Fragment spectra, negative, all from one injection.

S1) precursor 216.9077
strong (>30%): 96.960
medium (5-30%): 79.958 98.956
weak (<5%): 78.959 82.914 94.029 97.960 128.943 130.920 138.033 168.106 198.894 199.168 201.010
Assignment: Likely inorganic or metal-containing ion. (p = 0.80). Eluted at 0.9 min. Energy setting: 15.

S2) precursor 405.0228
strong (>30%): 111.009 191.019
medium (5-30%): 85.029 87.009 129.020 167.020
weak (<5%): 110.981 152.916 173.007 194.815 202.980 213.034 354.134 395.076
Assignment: Candidate ion formulas, none certain: C17H13N2O6S2- (84% of fragment height). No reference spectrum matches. Eluted at 1.1 min. Energy setting: 15.

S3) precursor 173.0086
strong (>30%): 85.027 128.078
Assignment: Ion formula C6H5O6-; adduct and structure open. A better scan would help confirm this. Some main peaks are unassigned, so the spectrum may be mixed. Eluted at 1.2 min. Energy setting: 15.

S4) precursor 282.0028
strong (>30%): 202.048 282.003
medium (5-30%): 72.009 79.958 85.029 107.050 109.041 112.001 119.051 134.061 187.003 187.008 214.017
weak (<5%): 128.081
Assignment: Losses from the precursor: SO3 to 202.048. No confident formula. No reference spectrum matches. Eluted at 1.2 min. Energy setting: 15.

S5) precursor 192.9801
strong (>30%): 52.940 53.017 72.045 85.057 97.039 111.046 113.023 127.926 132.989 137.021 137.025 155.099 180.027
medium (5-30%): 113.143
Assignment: Ion formula probably C5H5O6S-. A better scan would help confirm this. Some main peaks are unassigned, so the spectrum may be mixed. Eluted at 1.3 min. Energy setting: 15.

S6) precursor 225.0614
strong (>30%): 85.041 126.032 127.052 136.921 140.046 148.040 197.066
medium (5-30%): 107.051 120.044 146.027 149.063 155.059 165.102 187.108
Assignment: Ion formula probably C8H9N4O4-. A better scan would help confirm this. Eluted at 1.3 min. Energy setting: 15.

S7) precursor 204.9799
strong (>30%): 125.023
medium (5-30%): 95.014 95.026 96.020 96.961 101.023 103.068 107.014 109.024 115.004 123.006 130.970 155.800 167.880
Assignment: Ion formula C6H5O6S-; adduct and structure open. A better scan would help confirm this. Some main peaks are unassigned, so the spectrum may be mixed. Eluted at 1.4 min. Energy setting: 15.

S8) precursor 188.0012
strong (>30%): 108.045 [C6H6NO- (SO3 lost)]
medium (5-30%): 57.078 79.957 82.037 107.039 108.020 109.030 [C6H5O2- (HNO2S lost)] 188.000 [precursor]
weak (<5%): 58.085 83.865 95.119 109.050 111.044 115.104
Assignment: C6H6NO4S-; most likely C6H7NO4S as [M-H]-. No structure assigned. A better scan would help confirm this. (p = 0.92). Eluted at 1.4 min. Energy setting: 15.
Ranked candidates for C6H7NO4S [M-H]-: 2-aminophenol-4-sulfonic acid, Nc1cc(S(=O)(=O)O)ccc1O, p=13%; other, p=87%

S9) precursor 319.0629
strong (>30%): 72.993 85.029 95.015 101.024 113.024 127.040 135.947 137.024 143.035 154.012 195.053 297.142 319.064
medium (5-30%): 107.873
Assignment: No confident formula. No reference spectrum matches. Eluted at 1.6 min. Energy setting: 15.

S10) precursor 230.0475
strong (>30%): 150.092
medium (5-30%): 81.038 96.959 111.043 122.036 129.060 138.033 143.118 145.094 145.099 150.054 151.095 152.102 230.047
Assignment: Ion formula C9H12NO4S-; adduct and structure open. A better scan would help confirm this. Eluted at 1.6 min. Energy setting: 15.

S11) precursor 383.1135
strong (>30%): 181.036 [C5H9O7-]
medium (5-30%): 138.030 182.038 383.114 [precursor]
weak (<5%): 83.026
Assignment: Ion formula probably C21H19O7-. A better scan would help confirm this. (p = 0.70). Eluted at 1.7 min. Energy setting: 15.

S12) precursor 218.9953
strong (>30%): 123.009 124.016
medium (5-30%): 95.014 [C5H3O2-] 125.019 139.041 [C7H7O3- (SO3 lost)] 140.041 141.054 157.077 179.152 211.954 218.994
weak (<5%): 97.018 132.043 157.072
Assignment: C7H7O6S-; most likely C7H8O6S as [M-H]-. No structure assigned. A better scan would help confirm this. (p = 0.92). Eluted at 1.7 min. Energy setting: 15.

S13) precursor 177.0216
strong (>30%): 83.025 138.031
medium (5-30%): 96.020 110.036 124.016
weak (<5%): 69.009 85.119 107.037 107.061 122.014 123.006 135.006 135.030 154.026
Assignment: Ion formula probably C6H7O6-. What was isolated is the M+2 isotope of that ion. Eluted at 1.7 min. Energy setting: 15.

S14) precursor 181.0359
strong (>30%): 138.031 [C5H4N3O2- (HNCO lost)] 181.036 [precursor]
medium (5-30%): 69.009 [C2HN2O-] 70.042 81.008 83.025 [C3H3N2O- (C3H2N2O2 lost)] 96.021 [C3H2N3O- (C3H3NO2 lost)] 123.009 133.972 136.037 136.922 139.033 157.113 166.016
Assignment: Tentatively 1-methyluric acid, Cn1c(=O)[nH]c2[nH]c(=O)[nH]c2c1=O (C6H6N4O3, [M-H]-). (p = 0.53). Eluted at 1.7 min. Energy setting: 15.
Ranked candidates for C6H6N4O3 [M-H]-: 1-methyluric acid, Cn1c(=O)[nH]c2[nH]c(=O)[nH]c2c1=O, p=53%; 9-Methyluric acid, Cn1c(=O)[nH]c2c(=O)[nH]c(=O)[nH]c21, p=12%; 5-amino-3-methyl-6H-[1,3]oxazolo[4,5-d]pyrimidine-2,7-dione, Cn1c(=O)oc2c(=O)[nH]c(N)nc21, p=5%; 3-hydroxy-8-methyl-7H-purine-2,6-dione, Cc1nc2c([nH]1)c(=O)[nH]c(=O)n2O, p=3%; 3-hydroxy-9-methylpurine-2,6-dione, Cn1cnc2c(=O)[nH]c(=O)n(O)c21, p=3%; other, p=24%

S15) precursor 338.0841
strong (>30%): 147.032 162.056 [C9H8NO2-]
medium (5-30%): 155.987 163.060
weak (<5%): 85.030 [C4H5O2-] 99.008 113.024 [C5H5O3-] 114.055 117.019 134.061 148.034 149.060 164.035 165.019
Assignment: C15H16NO8-; most likely C15H17NO8 as [M-H]-. No structure assigned. (p = 0.76). Eluted at 1.9 min. Energy setting: 15.
Ranked candidates for C15H17NO8 [M-H]-: CC1C(=O)Nc2ccc(OC3OC(C(=O)O)C(O)C(O)C3O)cc21 (in silico), p=14%; other, p=86%

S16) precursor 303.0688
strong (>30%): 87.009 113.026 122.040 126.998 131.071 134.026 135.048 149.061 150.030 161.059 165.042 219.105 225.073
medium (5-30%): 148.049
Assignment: No confident formula. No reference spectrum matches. Eluted at 2.0 min. Energy setting: 15.

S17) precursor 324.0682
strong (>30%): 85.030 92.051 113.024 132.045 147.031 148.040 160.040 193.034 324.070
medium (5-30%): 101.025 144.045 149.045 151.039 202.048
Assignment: Candidate ion formulas, none certain: C15H12F2NO5- (100% of fragment height); C9H14N3O10- (100% of fragment height). If right, neutral C15H13F2NO5, [M-H]-. Under C15H12F2NO5-: fragments: 202.048 C12H6F2N-, 160.040 C9H6NO2-, 151.039 C8H7O3-, 144.045 C9H6NO-, 132.045 C8H6NO-, 113.024 C5H5O3-, 101.025 C4H5O3-, 85.030 C4H5O2-. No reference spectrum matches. Eluted at 2.0 min. Energy setting: 15.

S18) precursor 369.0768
strong (>30%): 134.037 135.045 [C8H7O2-] 151.076 195.065
medium (5-30%): 85.028 [C2H4F3-] 108.021 119.051 121.028 [C5H4F3-] 136.052 149.060 [C9H9O2-] 193.050 194.052 203.069 245.082 [C11H14FO5-]
Assignment: Ion formula probably C14H16F3O8-. Another ion of the same compound would help confirm this. (p = 0.63). Eluted at 2.3 min. Energy setting: 15.

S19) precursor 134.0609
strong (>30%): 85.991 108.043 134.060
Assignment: Ion formula C8H8NO-; adduct and structure open. A better scan would help confirm this. Eluted at 2.4 min. Energy setting: 15.

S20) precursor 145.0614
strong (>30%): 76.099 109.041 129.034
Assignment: C5H9N2O3-; most likely C5H10N2O3 as [M-H]-. No structure assigned. Some main peaks are unassigned, so the spectrum may be mixed. Eluted at 2.4 min. Energy setting: 15.

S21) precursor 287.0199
strong (>30%): 163.076 [C10H11O2-] 207.065 [C11H11O4- (SO3 lost)]
medium (5-30%): 122.037 164.079 208.068 287.020 [precursor]
weak (<5%): 161.060
Assignment: C11H11O7S-; most likely C11H12O7S as [M-H]-. No structure assigned. (p = 0.84). Eluted at 2.5 min. Energy setting: 15.
Ranked candidates for C11H12O7S [M-H]-: O=C1CCC(Cc2ccc(O)c(OS(=O)(=O)O)c2)O1, p=6%; O=C1CCC(Cc2ccc(OS(=O)(=O)O)c(O)c2)O1, p=5%; other, p=89%

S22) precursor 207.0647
strong (>30%): 163.076 [C10H11O2- (CO2 lost)]
medium (5-30%): 122.037 143.052 152.046 207.064
weak (<5%): 107.051 135.047 [C8H7O2- (C3H4O2 lost)] 144.061 145.063 159.048 162.054 164.079 165.083 196.039
Assignment: Ion formula probably C11H11O4-. May be an in-source fragment. (p = 0.88). Eluted at 2.5 min. Energy setting: 15.

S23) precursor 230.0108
strong (>30%): 150.056 [C8H8NO2- (SO3 lost)]
medium (5-30%): 107.037 108.046 [C6H6NO-] 151.059
weak (<5%): 151.039 230.011 [precursor]
Assignment: C8H8NO5S-; most likely C8H9NO5S as [M-H]-. No structure assigned. A better scan would help confirm this. (p = 0.92). Eluted at 2.5 min. Energy setting: 15.
Ranked candidates for C8H9NO5S [M-H]-: Paracetamol sulfate, CC(=O)Nc1ccc(OS(=O)(=O)O)cc1, p=29%; 2-Hydroxyacetanilide sulfate, CC(=O)Nc1ccccc1OS(=O)(=O)O, p=3%; other, p=68%

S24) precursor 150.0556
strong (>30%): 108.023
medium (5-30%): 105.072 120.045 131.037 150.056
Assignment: Ion formula C8H8NO2-; adduct and structure open. A better scan would help confirm this. Some main peaks are unassigned, so the spectrum may be mixed. Eluted at 2.6 min. Energy setting: 15.

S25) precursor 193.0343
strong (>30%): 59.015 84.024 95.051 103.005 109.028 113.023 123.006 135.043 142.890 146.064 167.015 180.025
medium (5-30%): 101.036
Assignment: Ion formula probably C6H9O7-. A better scan would help confirm this. Some main peaks are unassigned, so the spectrum may be mixed. Eluted at 2.6 min. Energy setting: 15.

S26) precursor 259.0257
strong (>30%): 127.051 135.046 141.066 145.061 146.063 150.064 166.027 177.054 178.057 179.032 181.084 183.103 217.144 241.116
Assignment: Ion formula C10H11O6S-; adduct and structure open. A better scan would help confirm this. Some main peaks are unassigned, so the spectrum may be mixed. Eluted at 2.6 min. Energy setting: 15.

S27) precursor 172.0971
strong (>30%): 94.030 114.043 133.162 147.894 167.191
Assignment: Ion formula probably C8H14NO3-. Some main peaks are unassigned, so the spectrum may be mixed. Eluted at 2.7 min. Energy setting: 15.

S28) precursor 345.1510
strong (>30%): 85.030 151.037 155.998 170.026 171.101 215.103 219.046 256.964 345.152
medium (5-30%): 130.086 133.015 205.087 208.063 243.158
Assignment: No confident formula. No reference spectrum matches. Eluted at 2.8 min. Energy setting: 15.

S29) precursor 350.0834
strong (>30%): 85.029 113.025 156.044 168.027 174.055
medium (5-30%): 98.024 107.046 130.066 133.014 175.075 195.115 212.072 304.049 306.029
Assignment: No confident formula. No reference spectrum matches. Eluted at 2.8 min. Energy setting: 15.

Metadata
Instrument: Waters SYNAPT G2-S
